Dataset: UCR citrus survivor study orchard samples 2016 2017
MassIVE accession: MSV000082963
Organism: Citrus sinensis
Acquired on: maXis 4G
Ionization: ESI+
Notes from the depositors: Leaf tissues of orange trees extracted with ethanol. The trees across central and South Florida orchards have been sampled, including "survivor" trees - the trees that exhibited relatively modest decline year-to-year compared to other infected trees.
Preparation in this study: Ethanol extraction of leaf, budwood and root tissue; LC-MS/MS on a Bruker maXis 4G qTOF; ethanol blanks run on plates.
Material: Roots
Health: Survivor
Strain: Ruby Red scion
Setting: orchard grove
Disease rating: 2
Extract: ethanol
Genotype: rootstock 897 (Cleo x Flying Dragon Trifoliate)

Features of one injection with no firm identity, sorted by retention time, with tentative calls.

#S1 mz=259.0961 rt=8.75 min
strong (>30%): 259.098 [C15H15O4+ precursor]
medium (5-30%): 229.047 [C13H9O4+] 227.074 217.051 [C12H9O4+] 201.055 [C12H9O3+]
weak (<5%): 213.054 [C13H9O3+] 252.953 189.054 [C11H9O3+] 161.051 174.028 205.051 [C11H9O4+] 202.030 215.065 230.936 203.030 231.107 245.026 243.059 164.044 216.078 228.014 207.119 226.059 217.022 253.940 172.053 204.914 222.276
Tentatively Xanthoxyletin, COc1c2c(cc3oc(=O)ccc13)OC(C)(C)C=C2 or a related isomer (C15H14O4, [M+H]+).
Candidates for C15H14O4 [M+H]+, with the chance of each: Xanthoxyletin, COc1c2c(cc3oc(=O)ccc13)OC(C)(C)C=C2 0.11 | Alloxanthoxyletin, COc1cc2oc(=O)ccc2c2c1C=CC(C)(C)O2 0.11 | 4-methoxy-8,8-dimethylpyrano[2,3-f]chromen-2-one, COc1cc(=O)oc2c3c(ccc12)OC(C)(C)C=C3 0.07 | 5-Methoxyseselin, COc1cc2c(c3oc(=O)ccc13)C=CC(C)(C)O2 0.06 | Luvangetin, COc1c2c(cc3ccc(=O)oc13)C=CC(C)(C)O2 0.04 | other 0.61

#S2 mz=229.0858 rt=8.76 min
strong (>30%): 229.086 [C14H13O3+ precursor]
medium (5-30%): 175.040 [C10H7O3+] 187.039 [C11H7O3+]
weak (<5%): 159.042 213.059 187.073 [C12H11O2+] 214.062 204.968 176.042 189.053 [C11H9O3+] 147.046 201.049 131.050 [C9H7O+] 173.093 186.953 185.057 188.043 169.066 [C12H9O+] 173.059 [C11H9O2+] 199.041 218.026 215.065 147.111 93.068 [C7H9+] 174.099 190.048 155.976 115.051
Ion C14H13O3+, likely [M+H]+ of C14H12O3; structure open. Class: Coumarins and derivatives. A better scan would help confirm this.
Candidates for C14H12O3 [M+H]+, with the chance of each: Seselin, CC1(C)C=Cc2c(ccc3ccc(=O)oc23)O1 0.08 | angenomalin, C=C(C)C1Cc2c(ccc3ccc(=O)oc23)O1 0.07 | other 0.85

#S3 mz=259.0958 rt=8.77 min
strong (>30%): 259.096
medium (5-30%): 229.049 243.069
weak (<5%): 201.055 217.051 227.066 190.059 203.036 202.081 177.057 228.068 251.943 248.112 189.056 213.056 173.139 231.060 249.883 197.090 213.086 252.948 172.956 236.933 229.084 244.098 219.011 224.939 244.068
Ion C15H15O4+, likely [M+H]+ of C15H14O4; structure open.

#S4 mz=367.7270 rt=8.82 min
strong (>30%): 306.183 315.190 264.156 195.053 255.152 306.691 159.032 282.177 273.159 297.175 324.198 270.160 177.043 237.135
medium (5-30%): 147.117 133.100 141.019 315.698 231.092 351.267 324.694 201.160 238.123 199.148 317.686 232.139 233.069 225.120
Small ions: 147.117 C11H15+.

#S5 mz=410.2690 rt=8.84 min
strong (>30%): 410.269 [C26H36NO3+ precursor] 121.028 [C7H5O2+]
medium (5-30%): 180.064 [C9H10NO3+] 164.068 342.210
weak (<5%): 122.033 248.125 162.053 86.023 107.045 161.132 181.065 168.143 180.035 388.889 406.908 121.100 146.121 241.169 342.172 187.909 249.134 157.097 192.032 222.181 352.140 344.048 193.031
Ion formula probably C26H36NO3+.

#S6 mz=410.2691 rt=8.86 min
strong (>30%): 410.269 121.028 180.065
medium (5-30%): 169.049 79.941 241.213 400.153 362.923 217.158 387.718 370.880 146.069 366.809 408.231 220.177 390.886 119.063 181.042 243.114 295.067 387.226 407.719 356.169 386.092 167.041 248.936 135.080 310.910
Ion formula probably C26H36NO3+. A better scan would help confirm this.

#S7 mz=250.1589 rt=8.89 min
strong (>30%): 250.158 [C18H20N+ precursor] 234.128 [C17H16N+]
medium (5-30%): 220.112 [C16H14N+] 205.092 235.132 219.106 194.096 [C14H12N+] 236.142 [C17H18N+]
weak (<5%): 206.106 218.996 221.114 223.958 143.075 218.091 208.106 190.123 165.074 226.090 209.123 158.099 168.936 179.083 146.094 162.045 234.934 193.091 196.114 215.024
Ion C18H20N+, likely [M+H]+ of C18H19N; structure open.
Candidates, with the chance of each: 2,2,4-trimethyl-6-phenyl-1H-quinoline, CC1=CC(C)(C)Nc2ccc(-c3ccccc3)cc21 as [M+H]+ 0.09 | 1,2,3-trimethyl-1-prop-2-enylbenzo[e]indol-3-ium, C=CCC1(C)C(C)=[N+](C)c2ccc3ccccc3c21 as [M]+ 0.09 | 7,11a-dimethyl-10,11-dihydro-9H-benzo[c]carbazole, CN1C2=CCCCC2(C)c2c1ccc1ccccc21 as [M+H]+ 0.08 | other 0.74

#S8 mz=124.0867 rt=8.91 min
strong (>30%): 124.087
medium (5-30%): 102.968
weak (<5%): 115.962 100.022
The ion is C6H10N3+. A better scan would help confirm this.
